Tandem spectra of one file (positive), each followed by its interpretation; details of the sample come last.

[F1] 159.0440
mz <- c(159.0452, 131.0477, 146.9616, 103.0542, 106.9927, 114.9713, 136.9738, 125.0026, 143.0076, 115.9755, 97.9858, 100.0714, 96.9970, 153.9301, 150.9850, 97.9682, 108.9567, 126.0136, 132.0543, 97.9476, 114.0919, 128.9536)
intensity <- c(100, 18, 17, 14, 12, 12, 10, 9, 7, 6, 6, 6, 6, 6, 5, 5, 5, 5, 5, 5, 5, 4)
C10H7O2+; most likely C10H6O2 as [M+H]+. No structure assigned. Observed at 2.1 min.

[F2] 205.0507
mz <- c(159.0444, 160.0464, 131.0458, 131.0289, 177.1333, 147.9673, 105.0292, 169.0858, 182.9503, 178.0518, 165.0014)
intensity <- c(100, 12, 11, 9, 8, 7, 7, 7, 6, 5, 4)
Mass differences fit CH2O2 to 159.0444. Candidate ion formulas, none certain: C11H9O4+, score 0.29. Observed at 2.1 min.

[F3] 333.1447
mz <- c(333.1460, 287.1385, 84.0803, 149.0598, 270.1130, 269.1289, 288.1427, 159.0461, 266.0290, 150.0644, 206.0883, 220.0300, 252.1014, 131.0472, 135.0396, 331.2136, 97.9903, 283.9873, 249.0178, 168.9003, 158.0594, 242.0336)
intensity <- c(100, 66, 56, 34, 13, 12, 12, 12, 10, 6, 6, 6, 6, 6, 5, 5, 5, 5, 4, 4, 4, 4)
Best ion formula, uncertain: C17H21N2O5+. Observed at 2.2 min.
Chance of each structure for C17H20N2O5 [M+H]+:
  CC(C)N1C(=O)C2C(c3ccccc3O)NC(C)(C(=O)O)C2C1=O (0.19)
  not listed (0.81)
Peak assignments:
  333.1460 C17H21N2O5+ precursor
  287.1385 C16H19N2O3+ (loss of CH2O2)
  270.1130 C16H16NO3+ (loss of CH5NO2)
  269.1289 C16H17N2O2+ (loss of CH2O2 + H2O)
  252.1014 C16H14NO2+ (loss of CH7NO3)
  158.0594 C10H8NO+ (loss of C7H13NO4)
  149.0598 C9H9O2+ (loss of C8H12N2O3)
  135.0396 C3H7N2O4+ (loss of C14H14O)
  84.0803 C5H10N+

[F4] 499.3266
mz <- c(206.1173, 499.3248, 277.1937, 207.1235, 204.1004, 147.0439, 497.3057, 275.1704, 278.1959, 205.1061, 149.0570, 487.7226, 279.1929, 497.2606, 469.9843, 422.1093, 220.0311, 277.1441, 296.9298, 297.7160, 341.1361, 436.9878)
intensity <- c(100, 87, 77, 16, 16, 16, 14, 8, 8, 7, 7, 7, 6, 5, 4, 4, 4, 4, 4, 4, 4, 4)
C28H43N4O4+; most likely C28H42N4O4 as [M+H]+. No structure assigned. Likely class: Phenols. Observed at 2.2 min.
Chance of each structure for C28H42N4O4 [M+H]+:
  O=C(CCc1ccc(O)cc1)NCCCNCCCCNCCCNC(=O)CCc1ccc(O)cc1 (0.28)
  O=C(CCc1ccccc1O)NCCCNCCCCNCCCNC(=O)CCc1ccccc1O (0.22)
  not listed (0.50)
Peak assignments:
  499.3248 C28H43N4O4+ precursor
  277.1937 C21H25+
  275.1704 C11H23N4O4+
  206.1173 C12H16NO2+
  149.0570 C4H9N2O4+
  147.0439 C9H7O2+

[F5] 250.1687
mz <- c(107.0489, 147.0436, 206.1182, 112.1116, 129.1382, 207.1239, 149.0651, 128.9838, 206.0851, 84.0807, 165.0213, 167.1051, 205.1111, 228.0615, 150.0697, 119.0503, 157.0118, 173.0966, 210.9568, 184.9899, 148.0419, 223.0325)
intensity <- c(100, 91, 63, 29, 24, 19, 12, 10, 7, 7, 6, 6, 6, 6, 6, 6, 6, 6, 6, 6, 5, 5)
Low-mass fragments fit 129.1382 C7H17N2+, 112.1116 C7H14N+, 84.0807 C5H10N+. Observed at 2.2 min.

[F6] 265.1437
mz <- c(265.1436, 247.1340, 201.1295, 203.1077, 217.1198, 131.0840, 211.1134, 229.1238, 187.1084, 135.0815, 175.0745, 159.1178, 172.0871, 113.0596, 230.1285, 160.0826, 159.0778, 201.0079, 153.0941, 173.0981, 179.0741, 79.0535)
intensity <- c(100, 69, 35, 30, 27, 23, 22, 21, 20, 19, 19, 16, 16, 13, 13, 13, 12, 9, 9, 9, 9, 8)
Mass differences fit H2O to 247.1340, 2 H2O to 229.1238, 3 H2O to 211.1134. Low-mass fragments fit 159.1178 C12H15+, 135.0815 C9H11O+. Observed at 2.2 min.

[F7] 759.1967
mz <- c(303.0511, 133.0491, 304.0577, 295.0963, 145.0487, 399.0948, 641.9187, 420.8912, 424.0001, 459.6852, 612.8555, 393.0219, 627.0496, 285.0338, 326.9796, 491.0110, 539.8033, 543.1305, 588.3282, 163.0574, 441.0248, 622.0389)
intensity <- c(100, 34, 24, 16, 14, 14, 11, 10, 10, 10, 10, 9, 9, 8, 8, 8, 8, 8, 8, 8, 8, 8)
C32H39O21+; most likely C32H38O21 as [M+H]+. No structure assigned. Observed at 2.5 min.
Peak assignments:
  543.1305 C23H27O15+
  399.0948 C17H19O11+
  303.0511 C15H11O7+
  295.0963 C18H15O4+
  145.0487 C6H9O4+
  133.0491 C5H9O4+

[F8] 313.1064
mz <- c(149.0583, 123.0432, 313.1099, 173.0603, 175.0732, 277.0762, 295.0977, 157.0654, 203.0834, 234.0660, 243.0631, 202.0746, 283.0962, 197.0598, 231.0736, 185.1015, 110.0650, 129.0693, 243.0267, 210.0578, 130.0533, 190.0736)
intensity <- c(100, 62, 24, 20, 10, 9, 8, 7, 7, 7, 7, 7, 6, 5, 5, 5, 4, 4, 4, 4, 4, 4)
C18H17O5+; most likely C18H16O5 as [M+H]+. No structure assigned. Observed at 2.7 min.

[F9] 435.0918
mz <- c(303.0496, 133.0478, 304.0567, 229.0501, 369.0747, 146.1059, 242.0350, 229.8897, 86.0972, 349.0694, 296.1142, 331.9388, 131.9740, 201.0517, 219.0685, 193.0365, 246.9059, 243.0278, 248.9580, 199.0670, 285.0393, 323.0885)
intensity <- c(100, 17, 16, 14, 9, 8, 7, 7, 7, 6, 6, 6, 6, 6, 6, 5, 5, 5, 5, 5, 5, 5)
C20H19O11+; most likely C20H18O11 as [M+H]+. No structure assigned. Likely class: Flavonoids. Observed at 2.9 min.
Peak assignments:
  303.0496 C15H11O7+ (loss of C5H8O4)
  285.0393 C15H9O6+ (loss of C5H10O5)
  243.0278 C13H7O5+ (loss of C7H12O6)
  229.0501 C13H9O4+

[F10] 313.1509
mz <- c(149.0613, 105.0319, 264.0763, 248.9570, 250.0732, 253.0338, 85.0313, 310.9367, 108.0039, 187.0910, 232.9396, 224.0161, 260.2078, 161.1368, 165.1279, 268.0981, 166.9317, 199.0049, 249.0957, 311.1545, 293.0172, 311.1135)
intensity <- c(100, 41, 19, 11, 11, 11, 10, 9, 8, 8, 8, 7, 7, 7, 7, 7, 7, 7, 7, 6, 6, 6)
Best ion formula, uncertain: C16H22N2NaO3+. This ion alone may not settle the call. Much of the strong signal is not assigned to this ion. Observed at 3.5 min.

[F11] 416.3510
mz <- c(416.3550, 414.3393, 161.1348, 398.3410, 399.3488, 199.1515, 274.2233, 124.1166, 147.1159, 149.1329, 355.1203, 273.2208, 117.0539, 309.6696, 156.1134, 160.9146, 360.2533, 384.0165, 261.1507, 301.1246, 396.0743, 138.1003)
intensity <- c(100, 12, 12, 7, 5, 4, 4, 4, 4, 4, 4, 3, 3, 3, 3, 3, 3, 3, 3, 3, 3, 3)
Best ion formula, uncertain: C27H46NO2+. Observed at 4.4 min.

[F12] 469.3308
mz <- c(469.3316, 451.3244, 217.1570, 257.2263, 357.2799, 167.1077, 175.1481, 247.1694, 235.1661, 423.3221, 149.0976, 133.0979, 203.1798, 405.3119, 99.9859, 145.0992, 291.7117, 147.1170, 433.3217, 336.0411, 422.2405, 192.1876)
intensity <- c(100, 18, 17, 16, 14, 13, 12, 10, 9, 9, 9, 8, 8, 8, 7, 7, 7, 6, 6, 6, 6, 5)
Ion formula C30H45O4+; adduct and structure open. Observed at 4.5 min.

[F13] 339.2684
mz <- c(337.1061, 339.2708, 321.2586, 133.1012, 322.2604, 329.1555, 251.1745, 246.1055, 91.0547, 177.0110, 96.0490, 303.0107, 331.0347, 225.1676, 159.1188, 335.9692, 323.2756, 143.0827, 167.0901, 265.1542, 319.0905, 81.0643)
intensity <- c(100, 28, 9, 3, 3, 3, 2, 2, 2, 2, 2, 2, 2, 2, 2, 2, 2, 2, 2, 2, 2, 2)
Best ion formula, uncertain: C24H35O+. A better scan would help confirm this. Much of the strong signal is not assigned to this ion. Observed at 5.3 min.

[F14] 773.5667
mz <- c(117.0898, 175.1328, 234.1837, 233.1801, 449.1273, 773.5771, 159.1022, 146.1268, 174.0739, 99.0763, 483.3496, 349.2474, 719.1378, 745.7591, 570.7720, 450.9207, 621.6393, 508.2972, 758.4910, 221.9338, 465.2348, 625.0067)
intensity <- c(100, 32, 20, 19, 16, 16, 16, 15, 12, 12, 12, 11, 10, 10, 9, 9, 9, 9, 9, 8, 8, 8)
Best ion formula, uncertain: C39H81O14+. A better scan would help confirm this. Observed at 5.7 min.

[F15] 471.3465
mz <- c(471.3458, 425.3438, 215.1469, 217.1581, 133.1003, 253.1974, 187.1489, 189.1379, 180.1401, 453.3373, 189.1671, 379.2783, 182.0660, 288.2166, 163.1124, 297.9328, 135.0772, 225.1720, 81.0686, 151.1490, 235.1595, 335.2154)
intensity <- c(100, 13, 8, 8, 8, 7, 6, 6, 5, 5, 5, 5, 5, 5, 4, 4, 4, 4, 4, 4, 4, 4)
Ion formula C30H47O4+; adduct and structure open. Observed at 5.9 min.

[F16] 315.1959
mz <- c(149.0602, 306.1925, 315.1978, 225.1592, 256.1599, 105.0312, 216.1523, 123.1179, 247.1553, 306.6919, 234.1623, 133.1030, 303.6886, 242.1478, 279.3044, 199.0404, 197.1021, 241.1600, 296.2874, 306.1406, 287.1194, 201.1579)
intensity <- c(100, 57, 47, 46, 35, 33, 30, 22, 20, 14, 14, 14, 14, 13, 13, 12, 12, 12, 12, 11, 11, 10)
Best ion formula, uncertain: C20H27O3+. Much of the strong signal is not assigned to this ion. Observed at 6.0 min.

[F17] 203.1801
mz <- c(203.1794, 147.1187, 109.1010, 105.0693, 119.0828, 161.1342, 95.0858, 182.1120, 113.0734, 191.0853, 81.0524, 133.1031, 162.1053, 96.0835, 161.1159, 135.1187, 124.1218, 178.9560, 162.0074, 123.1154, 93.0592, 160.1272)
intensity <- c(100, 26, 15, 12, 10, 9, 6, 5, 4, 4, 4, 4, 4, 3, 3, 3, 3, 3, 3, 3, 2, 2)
Ion formula C15H23+; adduct and structure open. Observed at 6.1 min.

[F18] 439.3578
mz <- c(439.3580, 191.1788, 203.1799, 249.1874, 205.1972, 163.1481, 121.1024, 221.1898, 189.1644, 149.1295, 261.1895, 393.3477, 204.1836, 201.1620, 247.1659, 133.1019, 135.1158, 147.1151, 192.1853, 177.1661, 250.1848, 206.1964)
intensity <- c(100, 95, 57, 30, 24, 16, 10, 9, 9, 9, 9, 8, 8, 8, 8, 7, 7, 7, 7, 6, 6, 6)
Best ion formula, uncertain: C30H47O2+. A better scan would help confirm this. Observed at 7.0 min.
Peak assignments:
  439.3580 C30H47O2+ precursor
  221.1898 C15H25O+
  203.1799 C15H23+
  191.1788 C14H23+
  189.1644 C14H21+
  163.1481 C12H19+
  135.1158 C10H15+
  133.1019 C10H13+
  121.1024 C9H13+

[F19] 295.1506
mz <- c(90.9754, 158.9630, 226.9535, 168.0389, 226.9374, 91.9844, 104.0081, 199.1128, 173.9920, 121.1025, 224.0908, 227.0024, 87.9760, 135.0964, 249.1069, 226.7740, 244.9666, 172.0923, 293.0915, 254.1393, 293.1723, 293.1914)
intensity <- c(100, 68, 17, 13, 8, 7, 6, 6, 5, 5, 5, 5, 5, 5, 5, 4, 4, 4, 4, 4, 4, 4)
Likely inorganic or metal-containing ion. Observed at 9.4 min.

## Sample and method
Species: Homo sapiens
Instrument: impact
Sample metadata: material: feces; time: day 18; extract: ethanol-water (9:1); clinical group: healthy; method: C18 reverse phase, ESI positive, Maxis Impact HD
Study: Malawi Legume Study
